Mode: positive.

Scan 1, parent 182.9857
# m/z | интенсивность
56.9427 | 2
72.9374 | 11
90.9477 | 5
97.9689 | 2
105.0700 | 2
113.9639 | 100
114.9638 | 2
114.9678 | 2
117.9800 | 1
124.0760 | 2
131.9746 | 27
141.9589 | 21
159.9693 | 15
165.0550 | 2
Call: Likely inorganic or metal-containing ion. (p = 0.80). RT 1.6 min.

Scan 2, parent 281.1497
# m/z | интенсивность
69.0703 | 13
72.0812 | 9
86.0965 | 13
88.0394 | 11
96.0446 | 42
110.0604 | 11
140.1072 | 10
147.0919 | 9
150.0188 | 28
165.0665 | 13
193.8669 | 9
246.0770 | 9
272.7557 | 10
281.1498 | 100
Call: Tentative composition C14H21N2O4+. This scan alone may not settle the call. (p = 0.86). RT 1.6 min.
Peak assignments: m/z 69.0703 C5H9+; m/z 72.0812 C4H10N+; m/z 86.0965 C5H12N+; m/z 88.0394 C3H6NO2+; m/z 96.0446 C5H6NO+; m/z 110.0604 C6H8NO+; m/z 140.1072 C8H14NO+; m/z 147.0919 C9H11N2+; m/z 150.0188 C7H4NO3+; m/z 165.0665 C8H9N2O2+; m/z 281.1498 precursor

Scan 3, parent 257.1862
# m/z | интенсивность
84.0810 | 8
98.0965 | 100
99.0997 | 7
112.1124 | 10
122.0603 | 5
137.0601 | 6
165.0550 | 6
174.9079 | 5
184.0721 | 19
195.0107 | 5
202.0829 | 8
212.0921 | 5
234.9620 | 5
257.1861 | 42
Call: Likely formula C13H24N2O3 ([M+H]+, ion C13H25N2O3+). Likely class: Carboxylic acids and derivatives. This scan alone may not settle the call. (p = 0.89). RT 1.6 min.
Ranked candidates for C13H24N2O3 [M+H]+: 6-amino-2-(cyclohexanecarbonylamino)hexanoic acid, NCCCCC(NC(=O)C1CCCCC1)C(=O)O 36%; CCCCC=CC(=O)NC(CCCCN)C(=O)O (in silico) 6%; other 58%
Peak assignments: m/z 84.0810 C5H10N+; m/z 98.0965 C6H12N+; m/z 112.1124 C7H14N+; m/z 122.0603 C7H8NO+; m/z 137.0601 C8H9O2+; m/z 257.1861 precursor

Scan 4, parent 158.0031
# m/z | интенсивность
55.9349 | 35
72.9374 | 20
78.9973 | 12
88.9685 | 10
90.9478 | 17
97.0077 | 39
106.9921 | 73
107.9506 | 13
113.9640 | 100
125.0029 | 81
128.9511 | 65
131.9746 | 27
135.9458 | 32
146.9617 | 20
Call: Likely inorganic or metal-containing ion. This scan alone may not settle the call. (p = 0.76). RT 1.6 min.

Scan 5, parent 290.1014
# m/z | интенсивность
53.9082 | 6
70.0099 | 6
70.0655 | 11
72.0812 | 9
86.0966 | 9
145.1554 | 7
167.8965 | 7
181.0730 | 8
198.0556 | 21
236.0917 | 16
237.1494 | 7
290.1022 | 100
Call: Likely formula C15H15NO5 ([M+H]+, ion C15H16NO5+). This scan alone may not settle the call. (p = 0.72). RT 1.6 min.
Peak assignments: m/z 70.0655 C4H8N+; m/z 72.0812 C4H10N+; m/z 181.0730 C9H11NO3+•; m/z 198.0556 C12H8NO2+ (loss of C3H8O3); m/z 236.0917 C12H14NO4+ (loss of C3H2O); m/z 290.1022 precursor

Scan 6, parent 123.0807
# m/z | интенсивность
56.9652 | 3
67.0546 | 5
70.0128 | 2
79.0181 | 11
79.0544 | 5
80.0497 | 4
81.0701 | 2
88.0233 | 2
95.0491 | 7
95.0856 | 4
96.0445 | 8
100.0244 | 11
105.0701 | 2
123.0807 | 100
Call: Likely formula C8H10O ([M+H]+, ion C8H11O+). RT 1.6 min.

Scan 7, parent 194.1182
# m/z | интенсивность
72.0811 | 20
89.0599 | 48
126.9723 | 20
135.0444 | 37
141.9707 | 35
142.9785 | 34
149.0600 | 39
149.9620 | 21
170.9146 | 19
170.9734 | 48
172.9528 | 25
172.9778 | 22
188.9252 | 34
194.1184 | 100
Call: Tentative composition C11H16NO2+. This scan alone may not settle the call. RT 1.6 min.

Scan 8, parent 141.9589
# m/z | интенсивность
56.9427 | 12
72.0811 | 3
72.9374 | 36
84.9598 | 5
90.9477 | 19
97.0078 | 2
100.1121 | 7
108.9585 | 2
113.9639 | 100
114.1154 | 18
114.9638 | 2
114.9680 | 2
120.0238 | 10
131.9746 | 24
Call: Likely inorganic or metal-containing ion. (p = 0.80). RT 1.6 min.

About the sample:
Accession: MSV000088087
